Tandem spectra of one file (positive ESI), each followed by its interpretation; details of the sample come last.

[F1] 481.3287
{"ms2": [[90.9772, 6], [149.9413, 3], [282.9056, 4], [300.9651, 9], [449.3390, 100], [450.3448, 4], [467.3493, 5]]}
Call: Tentative formulas, best first: C24H50O7P+, score 0.32. The spectrum may be mixed. Elutes at 488 s. Energy setting: 40.

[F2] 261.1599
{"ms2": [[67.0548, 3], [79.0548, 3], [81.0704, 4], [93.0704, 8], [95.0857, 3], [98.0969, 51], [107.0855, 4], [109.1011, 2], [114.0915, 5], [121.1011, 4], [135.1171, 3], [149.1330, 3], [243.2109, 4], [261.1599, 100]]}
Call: Likely formula C15H20N2O2 ([M+H]+, ion C15H21N2O2+). The spectrum may be mixed. Elutes at 488 s. Energy setting: 40.
Fragment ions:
  261.1599 C15H21N2O2+ (precursor)
  149.1330 C11H17+
  135.1171 C10H15+
  121.1011 C9H13+
  114.0915 C6H12NO+
  109.1011 C8H13+
  107.0855 C8H11+
  98.0969 C6H12N+
  95.0857 C7H11+
  93.0704 C7H9+
  81.0704 C6H9+
  79.0548 C6H7+
  67.0548 C5H7+

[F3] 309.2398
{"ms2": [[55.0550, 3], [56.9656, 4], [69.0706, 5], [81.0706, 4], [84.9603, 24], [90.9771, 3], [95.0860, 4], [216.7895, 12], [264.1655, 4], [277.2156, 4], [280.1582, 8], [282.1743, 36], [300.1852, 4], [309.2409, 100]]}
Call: Tentative composition C17H34NaO3+. The spectrum may be mixed. Elutes at 489 s. Energy setting: 40.

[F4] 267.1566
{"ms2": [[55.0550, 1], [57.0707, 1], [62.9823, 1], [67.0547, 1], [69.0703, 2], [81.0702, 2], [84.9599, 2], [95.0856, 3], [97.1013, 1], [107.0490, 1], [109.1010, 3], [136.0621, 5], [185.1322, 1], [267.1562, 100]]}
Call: Likely formula C13H24O4 ([M+Na]+, ion C13H24NaO4+). A better scan would help confirm this. Elutes at 489 s. Energy setting: 40.
Fragment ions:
  267.1562 C13H24NaO4+ (precursor)
  109.1010 C8H13+
  107.0490 C7H7O+
  97.1013 C7H13+
  95.0856 C7H11+
  81.0702 C6H9+
  69.0703 C5H9+
  67.0547 C5H7+
  57.0707 C4H9+
  55.0550 C4H7+
Possible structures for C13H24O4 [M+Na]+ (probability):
  Brassylic acid, O=C(O)CCCCCCCCCCCC(=O)O, p=0.18
  12-methoxy-12-oxododecanoic acid, COC(=O)CCCCCCCCCCC(=O)O, p=0.04
  other, p=0.78

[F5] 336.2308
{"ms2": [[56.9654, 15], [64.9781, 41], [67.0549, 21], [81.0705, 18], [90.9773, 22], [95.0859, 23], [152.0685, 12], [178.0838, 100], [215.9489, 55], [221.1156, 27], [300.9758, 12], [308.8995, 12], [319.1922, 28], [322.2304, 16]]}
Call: Fragments with one fitting formula: 95.0859 C7H11+, 81.0705 C6H9+, 67.0549 C5H7+. Elutes at 489 s. Energy setting: 40.

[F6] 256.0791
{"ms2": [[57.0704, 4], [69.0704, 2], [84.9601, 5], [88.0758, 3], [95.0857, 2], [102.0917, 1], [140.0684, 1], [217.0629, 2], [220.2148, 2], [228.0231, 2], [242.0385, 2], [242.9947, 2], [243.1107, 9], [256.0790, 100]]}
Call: Fragments with one fitting formula: 102.0917 C5H12NO+, 88.0758 C4H10NO+, 69.0704 C5H9+, 57.0704 C4H9+. Elutes at 489 s. Energy setting: 40.

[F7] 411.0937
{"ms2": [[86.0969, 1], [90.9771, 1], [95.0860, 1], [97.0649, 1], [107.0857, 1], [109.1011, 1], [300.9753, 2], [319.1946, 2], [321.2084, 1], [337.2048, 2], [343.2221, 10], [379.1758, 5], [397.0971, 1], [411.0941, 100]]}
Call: Fragments with one fitting formula: 109.1011 C8H13+, 107.0857 C8H11+, 97.0649 C6H9O+, 95.0860 C7H11+, 86.0969 C5H12N+. Elutes at 489 s. Energy setting: 40.

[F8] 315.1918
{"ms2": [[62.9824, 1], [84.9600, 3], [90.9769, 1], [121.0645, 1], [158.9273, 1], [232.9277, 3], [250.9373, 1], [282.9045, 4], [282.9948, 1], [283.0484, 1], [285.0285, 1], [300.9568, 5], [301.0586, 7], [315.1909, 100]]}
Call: No confident match or formula. Elutes at 489 s. Energy setting: 40.

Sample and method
Sample origin: Triticum aestivum
Acquired on: Thermo Q Exactive HF-X Orbitrap
Strain: Zhoumai 22
Extract: 80% methanol
Method: positive polarity, C18
Material: grain
Sample: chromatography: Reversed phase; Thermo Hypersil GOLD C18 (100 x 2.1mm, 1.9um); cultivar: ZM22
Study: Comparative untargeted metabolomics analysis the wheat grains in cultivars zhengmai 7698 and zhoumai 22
